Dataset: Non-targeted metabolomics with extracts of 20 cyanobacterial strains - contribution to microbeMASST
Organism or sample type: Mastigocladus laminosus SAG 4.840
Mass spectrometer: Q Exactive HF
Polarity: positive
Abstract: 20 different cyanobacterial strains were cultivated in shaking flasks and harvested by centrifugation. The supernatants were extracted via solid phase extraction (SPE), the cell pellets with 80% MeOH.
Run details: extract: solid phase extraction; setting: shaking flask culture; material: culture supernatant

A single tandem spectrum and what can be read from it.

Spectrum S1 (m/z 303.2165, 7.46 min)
57.0706 (25, C4H9+), 67.0547 (12, C5H7+), 69.0703 (14, C5H9+), 79.0547 (12, C6H7+), 81.0705 (42, C6H9+), 85.0653 (60, C5H9O+), 88.0760 (14), 93.0705 (22, C7H9+), 94.0656 (19), 95.0859 (22, C7H11+), 105.0698 (13, C8H9+ (C8H22O5 lost)), 106.0864 (16), 107.0856 (33, C8H11+ (C8H20O5 lost)), 109.1012 (13, C8H13+ (C8H18O5 lost)), 119.0860 (18, C9H11+ (C7H20O5 lost)), 121.1014 (100, C9H13+ (C7H18O5 lost)), 131.0856 (19, C10H11+ (C6H20O5 lost)), 133.1013 (25, C10H13+ (C6H18O5 lost)), 137.0964 (17, C9H13O+ (C7H18O4 lost)), 147.1172 (30, C11H15+ (C5H16O5 lost)), 149.0961 (44, C10H13O+ (C6H18O4 lost)), 165.1274 (20, C11H17O+ (C5H14O4 lost)), 167.1066 (52), 219.7769 (14), 257.1276 (12), 275.1393 (36), 285.1221 (13), 285.2226 (14)
Best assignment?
C16H31O5+; most likely C16H30O5 as [M+H]+. No structure assigned.
